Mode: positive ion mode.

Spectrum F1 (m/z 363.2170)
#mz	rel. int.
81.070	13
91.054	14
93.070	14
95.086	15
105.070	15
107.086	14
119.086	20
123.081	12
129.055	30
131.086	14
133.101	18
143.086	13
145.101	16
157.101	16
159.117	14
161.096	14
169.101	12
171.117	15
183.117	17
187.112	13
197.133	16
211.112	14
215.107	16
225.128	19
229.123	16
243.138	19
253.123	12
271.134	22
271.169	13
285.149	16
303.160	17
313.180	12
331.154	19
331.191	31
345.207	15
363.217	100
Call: Composition C21H31O5+; not identified further. This scan alone may not settle the call. Eluted at 568 s.
Annotated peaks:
363.217: C21H31O5+ precursor
345.207: C21H29O4+
331.191: C20H27O4+
313.180: C20H25O3+
303.160: C18H23O4+
285.149: C18H21O3+
271.169: C18H23O2+
243.138: C16H19O2+
229.123: C15H17O2+
215.107: C14H15O2+
197.133: C15H17+
187.112: C13H15O+
183.117: C14H15+
171.117: C13H15+
169.101: C13H13+
161.096: C11H13O+
159.117: C12H15+
157.101: C12H13+
145.101: C11H13+
143.086: C11H11+
133.101: C10H13+
131.086: C10H11+
129.055: C6H9O3+
123.081: C8H11O+
119.086: C9H11+
107.086: C8H11+
105.070: C8H9+
95.086: C7H11+
93.070: C7H9+
91.054: C7H7+
81.070: C6H9+

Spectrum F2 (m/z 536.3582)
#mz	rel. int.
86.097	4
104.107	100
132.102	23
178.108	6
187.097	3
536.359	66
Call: Likely LDGCC 20:5, CCC=CCC=CCC=CCC=CCC=CCCCC(=O)OCC(O)COC(OCC[N+](C)(C)C)C(=O)[O-] or a close isomer (C30H49NO7, [M+H]+). This scan alone may not settle the call. Eluted at 570 s.
Annotated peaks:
536.359: C30H50NO7+ precursor
178.108: C7H16NO4+
132.102: C6H14NO2+
104.107: C5H14NO+
86.097: C5H12N+

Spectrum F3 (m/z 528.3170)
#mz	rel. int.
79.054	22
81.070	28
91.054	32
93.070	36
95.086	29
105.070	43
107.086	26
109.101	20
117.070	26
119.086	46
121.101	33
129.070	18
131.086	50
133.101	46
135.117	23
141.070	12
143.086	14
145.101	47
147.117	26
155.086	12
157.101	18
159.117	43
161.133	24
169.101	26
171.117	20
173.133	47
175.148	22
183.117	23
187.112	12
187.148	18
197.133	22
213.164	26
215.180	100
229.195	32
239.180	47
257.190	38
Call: Ion formula probably C27H46NO9+. Eluted at 570 s.
Annotated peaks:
257.190: C18H25O+
239.180: C18H23+
229.195: C17H25+
215.180: C16H23+
213.164: C16H21+
197.133: C15H17+
187.148: C14H19+
187.112: C13H15O+
183.117: C14H15+
175.148: C13H19+
173.133: C13H17+
171.117: C13H15+
169.101: C13H13+
161.133: C12H17+
159.117: C12H15+
157.101: C12H13+
155.086: C12H11+
147.117: C11H15+
145.101: C11H13+
143.086: C11H11+
141.070: C11H9+
135.117: C10H15+
133.101: C10H13+
131.086: C10H11+
129.070: C10H9+
121.101: C9H13+
119.086: C9H11+
117.070: C9H9+
109.101: C8H13+
107.086: C8H11+
105.070: C8H9+
95.086: C7H11+
93.070: C7H9+
91.054: C7H7+
81.070: C6H9+
79.054: C6H7+

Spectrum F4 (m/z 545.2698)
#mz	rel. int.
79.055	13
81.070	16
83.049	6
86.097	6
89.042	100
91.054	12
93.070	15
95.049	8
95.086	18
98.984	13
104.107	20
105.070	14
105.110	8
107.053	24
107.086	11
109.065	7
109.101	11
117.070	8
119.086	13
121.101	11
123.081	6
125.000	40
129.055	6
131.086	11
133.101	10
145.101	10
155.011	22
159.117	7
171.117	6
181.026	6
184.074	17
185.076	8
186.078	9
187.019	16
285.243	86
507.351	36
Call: Small ions: 171.117 C13H15+, 159.117 C12H15+, 145.101 C11H13+, 133.101 C10H13+, 131.086 C10H11+, 129.055 C6H9O3+, 123.081 C8H11O+, 121.101 C9H13+, 119.086 C9H11+, 117.070 C9H9+, 109.101 C8H13+, 109.065 C7H9O+, 107.086 C8H11+, 105.070 C8H9+, 104.107 C5H14NO+, 95.086 C7H11+, 95.049 C6H7O+, 93.070 C7H9+, 91.054 C7H7+, 86.097 C5H12N+, 83.049 C5H7O+, 81.070 C6H9+, 79.055 C6H7+. Often a marker: 104.107 (choline); isomers are possible. No confident formula. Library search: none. Eluted at 578 s.

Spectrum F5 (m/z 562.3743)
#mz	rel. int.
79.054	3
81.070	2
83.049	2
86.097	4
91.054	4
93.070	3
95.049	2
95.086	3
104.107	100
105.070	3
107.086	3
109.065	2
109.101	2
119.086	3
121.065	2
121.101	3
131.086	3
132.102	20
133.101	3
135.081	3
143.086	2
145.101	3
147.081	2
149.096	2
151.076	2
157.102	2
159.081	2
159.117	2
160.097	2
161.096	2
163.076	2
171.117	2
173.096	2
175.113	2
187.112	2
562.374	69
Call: [M+H]+ of C32H51NO7; a weak lead is LDGCC 22:6, CCC=CCC=CCC=CCC=CCC=CCC=CCCC(=O)OCC(O)COC(OCC[N+](C)(C)C)C(=O)[O-] or something close to it. Eluted at 589 s.
Annotated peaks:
562.374: C32H52NO7+ precursor
132.102: C6H14NO2+
104.107: C5H14NO+
86.097: C5H12N+
Structure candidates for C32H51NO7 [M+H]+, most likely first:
0.64 LDGCC 22:6, CCC=CCC=CCC=CCC=CCC=CCC=CCCC(=O)OCC(O)COC(OCC[N+](C)(C)C)C(=O)[O-]
0.03 CCC=CCC=CCC=CCC=CCC=CCC=CCCC(=O)OC(CO)COC(OCC[N+](C)(C)C)C(=O)[O-] (in silico)
0.33 not listed

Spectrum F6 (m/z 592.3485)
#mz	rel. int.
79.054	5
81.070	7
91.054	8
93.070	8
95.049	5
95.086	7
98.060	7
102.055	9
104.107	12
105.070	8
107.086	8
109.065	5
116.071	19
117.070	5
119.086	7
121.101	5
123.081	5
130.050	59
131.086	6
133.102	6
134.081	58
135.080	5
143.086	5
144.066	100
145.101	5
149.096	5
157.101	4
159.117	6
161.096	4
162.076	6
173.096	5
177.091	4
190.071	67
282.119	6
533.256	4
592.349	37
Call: Ion formula probably C32H50NO9+. This scan alone may not settle the call. Eluted at 590 s.
Annotated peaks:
592.349: C32H50NO9+ precursor
282.119: C10H20NO8+
190.071: C7H12NO5+
177.091: C11H13O2+
173.096: C12H13O+
162.076: C6H12NO4+
161.096: C11H13O+
159.117: C12H15+
157.101: C12H13+
149.096: C10H13O+
145.101: C11H13+
144.066: C6H10NO3+
143.086: C11H11+
135.080: C9H11O+
134.081: C5H12NO3+
133.102: C10H13+
131.086: C10H11+
130.050: C5H8NO3+
123.081: C8H11O+
121.101: C9H13+
119.086: C9H11+
117.070: C9H9+
116.071: C5H10NO2+
109.065: C7H9O+
107.086: C8H11+
105.070: C8H9+
104.107: C5H14NO+
102.055: C4H8NO2+
98.060: C5H8NO+
95.086: C7H11+
95.049: C6H7O+
93.070: C7H9+
91.054: C7H7+
81.070: C6H9+
79.054: C6H7+

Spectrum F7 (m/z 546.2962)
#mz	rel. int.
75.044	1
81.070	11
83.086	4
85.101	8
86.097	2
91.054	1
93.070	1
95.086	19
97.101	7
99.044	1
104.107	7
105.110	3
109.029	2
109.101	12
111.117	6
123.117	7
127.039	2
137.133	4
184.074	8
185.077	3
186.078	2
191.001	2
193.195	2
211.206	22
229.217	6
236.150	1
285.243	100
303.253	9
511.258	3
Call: Tentatively the lipid SQMG 14:0 (C23H44O11S, [M+NH4]+). Eluted at 590 s.
Annotated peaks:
303.253: C17H35O4+
285.243: C17H33O3+
229.217: C14H29O2+
211.206: C14H27O+
137.133: C10H17+
123.117: C9H15+
111.117: C8H15+
109.101: C8H13+
97.101: C7H13+
95.086: C7H11+
85.101: C6H13+
83.086: C6H11+
81.070: C6H9+

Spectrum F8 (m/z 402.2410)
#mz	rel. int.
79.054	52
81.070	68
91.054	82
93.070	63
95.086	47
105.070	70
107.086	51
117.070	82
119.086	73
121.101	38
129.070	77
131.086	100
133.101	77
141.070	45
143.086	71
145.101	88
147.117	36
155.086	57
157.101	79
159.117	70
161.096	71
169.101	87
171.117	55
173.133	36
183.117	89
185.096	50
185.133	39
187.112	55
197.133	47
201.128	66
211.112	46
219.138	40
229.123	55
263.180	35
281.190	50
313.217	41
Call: Ion formula probably C21H37ClNO4+. Eluted at 601 s.
Annotated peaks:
281.190: C17H28ClN+•
219.138: C14H19O2+
211.112: C15H15O+
201.128: C14H17O+
197.133: C15H17+
187.112: C13H15O+
185.133: C14H17+
185.096: C13H13O+
183.117: C14H15+
173.133: C13H17+
171.117: C13H15+
169.101: C13H13+
161.096: C11H13O+
159.117: C12H15+
157.101: C12H13+
155.086: C12H11+
147.117: C11H15+
145.101: C11H13+
143.086: C11H11+
141.070: C11H9+
133.101: C10H13+
131.086: C10H11+
129.070: C10H9+
121.101: C9H13+
119.086: C9H11+
117.070: C9H9+
107.086: C8H11+
105.070: C8H9+
95.086: C7H11+
93.070: C7H9+
91.054: C7H7+
81.070: C6H9+
79.054: C6H7+

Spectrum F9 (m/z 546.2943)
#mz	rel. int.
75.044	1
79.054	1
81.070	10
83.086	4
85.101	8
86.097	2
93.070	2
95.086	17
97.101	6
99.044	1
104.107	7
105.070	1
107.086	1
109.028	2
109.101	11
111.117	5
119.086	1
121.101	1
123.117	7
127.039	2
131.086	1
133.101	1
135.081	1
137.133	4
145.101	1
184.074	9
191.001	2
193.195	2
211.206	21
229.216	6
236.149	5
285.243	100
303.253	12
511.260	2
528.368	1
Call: Tentatively the lipid SQMG 14:0 (C23H44O11S, [M+NH4]+). Eluted at 602 s.
Annotated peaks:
303.253: C17H35O4+
285.243: C17H33O3+
236.149: C10H22NO5+
229.216: C14H29O2+
211.206: C14H27O+
123.117: C9H15+
111.117: C8H15+
109.101: C8H13+
97.101: C7H13+
95.086: C7H11+
85.101: C6H13+
83.086: C6H11+
81.070: C6H9+

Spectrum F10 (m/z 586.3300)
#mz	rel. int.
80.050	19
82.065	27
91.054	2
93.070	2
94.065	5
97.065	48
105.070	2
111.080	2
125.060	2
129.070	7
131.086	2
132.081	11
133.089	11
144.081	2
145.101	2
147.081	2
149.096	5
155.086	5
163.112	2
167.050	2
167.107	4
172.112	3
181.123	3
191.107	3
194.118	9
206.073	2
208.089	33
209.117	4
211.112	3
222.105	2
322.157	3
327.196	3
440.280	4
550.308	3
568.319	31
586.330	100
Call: Precursor loses H2O to 568.319. Candidate ion formulas, none certain: C33H49NO6P+ (97% of fragment height). Assuming C33H49NO6P+: fragment formulas: 568.319 C33H47NO5P+, 550.308 C33H45NO4P+, 327.196 C21H27O3+, 322.157 C17H25NO3P+, 211.112 C15H15O+, 209.117 C12H17O3+, 194.118 C11H16NO2+, 191.107 C12H15O2+, 181.123 C11H17O2+, 172.112 C12H14N+, 167.107 C10H15O2+, 167.050 C12H7O+, 163.112 C11H15O+, 155.086 C12H11+, 149.096 C10H13O+, 147.081 C10H11O+, 145.101 C11H13+, 144.081 C10H10N+, 132.081 C9H10N+, 131.086 C10H11+, 129.070 C10H9+, 125.060 C7H9O2+, 111.080 C7H11O+, 105.070 C8H9+, 97.065 C6H9O+, 94.065 C6H8N+, 93.070 C7H9+, 91.054 C7H7+, 82.065 C5H8N+, 80.050 C5H6N+. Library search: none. Eluted at 611 s.

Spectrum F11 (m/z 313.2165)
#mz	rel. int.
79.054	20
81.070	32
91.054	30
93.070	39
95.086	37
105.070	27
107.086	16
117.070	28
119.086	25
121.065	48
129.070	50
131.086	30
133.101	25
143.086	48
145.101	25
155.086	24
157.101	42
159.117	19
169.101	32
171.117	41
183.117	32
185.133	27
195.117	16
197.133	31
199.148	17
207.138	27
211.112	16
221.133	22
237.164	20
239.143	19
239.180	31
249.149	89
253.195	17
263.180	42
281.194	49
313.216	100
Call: Composition C21H29O2+; not identified further. Eluted at 619 s.
Annotated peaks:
313.216: C21H29O2+ precursor
263.180: C20H23+
253.195: C19H25+
239.180: C18H23+
239.143: C17H19O+
237.164: C18H21+
211.112: C15H15O+
207.138: C13H19O2+
199.148: C15H19+
197.133: C15H17+
195.117: C15H15+
185.133: C14H17+
183.117: C14H15+
171.117: C13H15+
169.101: C13H13+
159.117: C12H15+
157.101: C12H13+
155.086: C12H11+
145.101: C11H13+
143.086: C11H11+
133.101: C10H13+
131.086: C10H11+
129.070: C10H9+
121.065: C8H9O+
119.086: C9H11+
117.070: C9H9+
107.086: C8H11+
105.070: C8H9+
95.086: C7H11+
93.070: C7H9+
91.054: C7H7+
81.070: C6H9+
79.054: C6H7+

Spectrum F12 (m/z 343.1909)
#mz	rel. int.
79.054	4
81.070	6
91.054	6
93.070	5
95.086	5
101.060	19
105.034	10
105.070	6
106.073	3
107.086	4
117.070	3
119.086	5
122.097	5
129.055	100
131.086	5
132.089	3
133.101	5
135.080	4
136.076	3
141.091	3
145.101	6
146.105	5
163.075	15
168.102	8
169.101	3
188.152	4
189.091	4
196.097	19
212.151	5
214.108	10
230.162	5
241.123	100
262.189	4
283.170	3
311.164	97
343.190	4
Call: Likely formula C21H26O4 ([M+H]+, ion C21H27O4+). Eluted at 623 s.
Annotated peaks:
343.190: C21H27O4+ precursor
311.164: C20H23O3+
241.123: C16H17O2+
163.075: C10H11O2+
145.101: C11H13+
135.080: C9H11O+
133.101: C10H13+
131.086: C10H11+
129.055: C6H9O3+
119.086: C9H11+
105.070: C8H9+
105.034: C7H5O+
101.060: C5H9O2+
95.086: C7H11+
93.070: C7H9+
91.054: C7H7+
81.070: C6H9+

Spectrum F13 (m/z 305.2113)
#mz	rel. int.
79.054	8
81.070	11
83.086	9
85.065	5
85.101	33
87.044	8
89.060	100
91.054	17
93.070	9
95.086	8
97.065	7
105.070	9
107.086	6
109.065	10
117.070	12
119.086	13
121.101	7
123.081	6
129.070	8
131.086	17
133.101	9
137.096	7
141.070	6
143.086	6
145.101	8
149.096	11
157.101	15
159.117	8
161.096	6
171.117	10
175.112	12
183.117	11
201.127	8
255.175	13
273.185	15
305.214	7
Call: Likely formula C19H28O3 ([M+H]+, ion C19H29O3+). Eluted at 628 s.
Annotated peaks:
305.214: C19H29O3+ precursor
273.185: C18H25O2+
255.175: C18H23O+
201.127: C14H17O+
175.112: C12H15O+
171.117: C13H15+
161.096: C11H13O+
159.117: C12H15+
157.101: C12H13+
149.096: C10H13O+
145.101: C11H13+
143.086: C11H11+
141.070: C11H9+
137.096: C9H13O+
133.101: C10H13+
131.086: C10H11+
129.070: C10H9+
123.081: C8H11O+
121.101: C9H13+
119.086: C9H11+
117.070: C9H9+
109.065: C7H9O+
107.086: C8H11+
105.070: C8H9+
97.065: C6H9O+
95.086: C7H11+
93.070: C7H9+
91.054: C7H7+
87.044: C4H7O2+
85.101: C6H13+
85.065: C5H9O+
83.086: C6H11+
81.070: C6H9+
79.054: C6H7+

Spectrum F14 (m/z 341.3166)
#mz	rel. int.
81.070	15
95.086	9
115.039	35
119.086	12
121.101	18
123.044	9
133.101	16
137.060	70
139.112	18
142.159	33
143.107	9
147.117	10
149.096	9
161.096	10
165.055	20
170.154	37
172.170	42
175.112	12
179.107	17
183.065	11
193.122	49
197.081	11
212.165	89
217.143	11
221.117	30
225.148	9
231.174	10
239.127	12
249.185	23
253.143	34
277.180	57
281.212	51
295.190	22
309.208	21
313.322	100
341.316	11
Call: Likely formula C20H40N2O2 ([M+H]+, ion C20H41N2O2+). Eluted at 628 s.
Annotated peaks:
341.316: C20H41N2O2+ precursor
313.322: C19H41N2O+
212.165: C12H22NO2+
179.107: C11H15O2+
175.112: C12H15O+
172.170: C10H22NO+
170.154: C10H20NO+
161.096: C11H13O+
149.096: C10H13O+
147.117: C11H15+
143.107: C8H15O2+
142.159: C9H20N+
139.112: C9H15O+
137.060: C8H9O2+
133.101: C10H13+
123.044: C7H7O2+
121.101: C9H13+
119.086: C9H11+
95.086: C7H11+
81.070: C6H9+

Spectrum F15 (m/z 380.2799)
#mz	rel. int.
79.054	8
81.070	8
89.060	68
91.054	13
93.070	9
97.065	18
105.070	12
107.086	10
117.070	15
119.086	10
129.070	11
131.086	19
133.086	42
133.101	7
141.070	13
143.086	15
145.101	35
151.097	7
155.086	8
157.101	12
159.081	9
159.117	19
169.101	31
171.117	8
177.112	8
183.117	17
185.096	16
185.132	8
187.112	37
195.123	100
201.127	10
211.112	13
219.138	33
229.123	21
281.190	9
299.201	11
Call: Likely formula C22H34O4 ([M+NH4]+, ion C22H38NO4+). Eluted at 632 s.
Annotated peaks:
299.201: C20H27O2+
281.190: C20H25O+
219.138: C14H19O2+
201.127: C14H17O+
187.112: C13H15O+
185.132: C14H17+
185.096: C13H13O+
183.117: C14H15+
171.117: C13H15+
169.101: C13H13+
159.117: C12H15+
159.081: C11H11O+
157.101: C12H13+
155.086: C12H11+
151.097: C6H15O4+
145.101: C11H13+
143.086: C11H11+
141.070: C11H9+
133.101: C10H13+
131.086: C10H11+
129.070: C10H9+
119.086: C9H11+
117.070: C9H9+
107.086: C8H11+
105.070: C8H9+
97.065: C6H9O+
93.070: C7H9+
91.054: C7H7+
81.070: C6H9+
79.054: C6H7+

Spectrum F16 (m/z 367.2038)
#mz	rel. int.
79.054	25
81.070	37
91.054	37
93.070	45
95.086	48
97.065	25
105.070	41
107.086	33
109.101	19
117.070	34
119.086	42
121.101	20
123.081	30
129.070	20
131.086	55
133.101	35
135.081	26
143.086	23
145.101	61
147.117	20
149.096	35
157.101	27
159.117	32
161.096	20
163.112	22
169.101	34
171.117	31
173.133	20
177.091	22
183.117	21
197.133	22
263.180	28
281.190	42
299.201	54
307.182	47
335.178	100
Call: Ion formula probably C22H32KO2+. This ion alone may not settle the call. Eluted at 637 s.
Annotated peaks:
335.178: C21H28KO+
307.182: C20H28K+
299.201: C20H27O2+
281.190: C20H25O+
263.180: C20H23+
197.133: C15H17+
183.117: C14H15+
177.091: C11H13O2+
173.133: C13H17+
171.117: C13H15+
169.101: C13H13+
163.112: C11H15O+
161.096: C11H13O+
159.117: C12H15+
157.101: C12H13+
149.096: C10H13O+
147.117: C11H15+
145.101: C11H13+
143.086: C11H11+
135.081: C9H11O+
133.101: C10H13+
131.086: C10H11+
129.070: C10H9+
123.081: C8H11O+
121.101: C9H13+
119.086: C9H11+
117.070: C9H9+
109.101: C8H13+
107.086: C8H11+
105.070: C8H9+
97.065: C6H9O+
95.086: C7H11+
93.070: C7H9+
91.054: C7H7+
81.070: C6H9+
79.054: C6H7+

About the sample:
Source given for the study: Ocean Environmental Samples
Acquired on: Q Exactive
Setting: ocean, CCE P2107 cruise
Method: Q Exactive
Dataset: 220420 CCEP2107JA EnvMetabOrbi
